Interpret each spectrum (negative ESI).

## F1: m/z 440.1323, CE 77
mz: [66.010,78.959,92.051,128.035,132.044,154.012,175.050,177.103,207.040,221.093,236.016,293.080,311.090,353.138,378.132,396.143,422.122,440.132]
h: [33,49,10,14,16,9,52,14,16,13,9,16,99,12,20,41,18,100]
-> Neutral losses: H2O to 422.122, CO2 to 396.143, C5H7NO3 to 311.090. [M-H]- of C19H19N7O6, probably folic acid, Nc1nc(=O)c2nc(CNc3ccc(C(=O)NC(CCC(=O)O)C(=O)O)cc3)cnc2[nH]1. Class: Carboxylic acids and derivatives. This scan alone may not settle the call. Retention 7.6 min.
Candidates for C19H19N7O6 [M-H]-, with the chance of each: folic acid, Nc1nc(=O)c2nc(CNc3ccc(C(=O)NC(CCC(=O)O)C(=O)O)cc3)cnc2[nH]1, p=0.72; Nc1nc2ncc(CNc3ccc(C(=O)C(CC(N)C(=O)O)C(=O)O)cc3)nc2c(=O)[nH]1, p=0.08; Nc1nc2nc(CNc3ccc(C(=O)NC(CCC(=O)O)C(=O)O)cc3)cnc2c(=O)[nH]1, p=0.03; not listed, p=0.17

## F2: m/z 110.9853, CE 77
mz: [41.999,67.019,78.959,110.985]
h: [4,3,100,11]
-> Neutral losses: CH4O to 78.959. [M-H]- of CH5O4P, probably Methyl dihydrogen phosphate, COP(=O)(O)O. Class: Organic phosphoric acids and derivatives. Retention 7.6 min.
Candidates for CH5O4P [M-H]-, with the chance of each: Methyl dihydrogen phosphate, COP(=O)(O)O, p=0.80; not listed, p=0.20

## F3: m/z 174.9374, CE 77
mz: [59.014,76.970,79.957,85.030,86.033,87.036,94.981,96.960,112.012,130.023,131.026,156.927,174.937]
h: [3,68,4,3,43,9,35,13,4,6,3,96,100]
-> Likely inorganic or metal-containing ion. This scan alone may not settle the call. Retention 7.6 min.

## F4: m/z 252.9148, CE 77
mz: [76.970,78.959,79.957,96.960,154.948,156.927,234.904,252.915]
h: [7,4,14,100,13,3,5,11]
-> Likely inorganic or metal-containing ion. Retention 7.6 min.

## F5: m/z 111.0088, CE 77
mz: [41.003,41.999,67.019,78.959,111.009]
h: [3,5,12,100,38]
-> Neutral losses: CO2 to 67.019. By mass alone: 67.019 C4H3O-. Retention 7.6 min.

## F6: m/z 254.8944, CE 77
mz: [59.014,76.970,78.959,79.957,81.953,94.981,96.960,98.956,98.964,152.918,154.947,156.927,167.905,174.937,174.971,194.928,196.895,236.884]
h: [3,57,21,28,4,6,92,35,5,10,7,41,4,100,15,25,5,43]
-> Likely inorganic or metal-containing ion. Retention 7.7 min.

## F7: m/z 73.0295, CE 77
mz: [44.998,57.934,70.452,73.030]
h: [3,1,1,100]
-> Neutral losses: C2H4 to 44.998. Composition C3H5O2-; not identified further. Retention 7.6 min.
Candidates for C3H6O2 [M-H]-, with the chance of each: propionate, CCC(=O)O, p=0.10; Hydroxyacetone, CC(=O)CO, p=0.04; Methyl acetate, COC(C)=O, p=0.03; not listed, p=0.83

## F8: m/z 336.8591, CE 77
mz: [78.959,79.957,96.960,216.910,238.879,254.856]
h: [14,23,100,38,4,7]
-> Likely inorganic or metal-containing ion. Retention 7.7 min.

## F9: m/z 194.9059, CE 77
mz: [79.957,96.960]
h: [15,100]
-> Likely inorganic or metal-containing ion. This scan alone may not settle the call. The spectrum may be mixed. Retention 7.6 min.

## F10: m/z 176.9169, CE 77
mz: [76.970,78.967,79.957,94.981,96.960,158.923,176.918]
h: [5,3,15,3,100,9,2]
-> Likely inorganic or metal-containing ion. Retention 7.7 min.

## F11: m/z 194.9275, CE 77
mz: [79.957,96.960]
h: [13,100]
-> Likely inorganic or metal-containing ion. This scan alone may not settle the call. Retention 7.6 min.

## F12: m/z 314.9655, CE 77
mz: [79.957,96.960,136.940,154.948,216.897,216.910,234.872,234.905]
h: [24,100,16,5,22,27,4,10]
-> Likely inorganic or metal-containing ion. Retention 7.6 min.

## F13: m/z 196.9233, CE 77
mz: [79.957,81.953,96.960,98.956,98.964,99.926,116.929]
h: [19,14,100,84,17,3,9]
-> Likely inorganic or metal-containing ion. Retention 7.6 min.

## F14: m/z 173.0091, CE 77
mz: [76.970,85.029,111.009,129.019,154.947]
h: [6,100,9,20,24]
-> Neutral losses: CO2 to 129.019. Fragment formulas: 129.019 C5H5O4-, 111.009 C5H3O3-, 85.029 C4H5O2-. [M-H]- of C6H6O6, probably Aconitic acid, O=C(O)C=C(CC(=O)O)C(=O)O. Class: Carboxylic acids and derivatives. Retention 7.6 min.
Candidates for C6H6O6 [M-H]-, with the chance of each: Aconitic acid, O=C(O)C=C(CC(=O)O)C(=O)O, p=0.86; not listed, p=0.14

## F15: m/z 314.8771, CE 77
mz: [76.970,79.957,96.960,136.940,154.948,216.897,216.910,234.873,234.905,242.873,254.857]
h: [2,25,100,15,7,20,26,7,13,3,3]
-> Likely inorganic or metal-containing ion. Retention 7.7 min.

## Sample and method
Organism or sample type: Mus musculus
Mass spectrometer: Thermo orbitrap exploris 240
Genotype: MBC knockout
Material: differentiated brown adipocytes
Treatment: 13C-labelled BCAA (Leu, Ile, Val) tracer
Time: 24 h
Run details: chromatography: HILIC; ACQUITY UPLC BEH Amide (100 × 2.1mm, 1.7um); Cell
Dataset: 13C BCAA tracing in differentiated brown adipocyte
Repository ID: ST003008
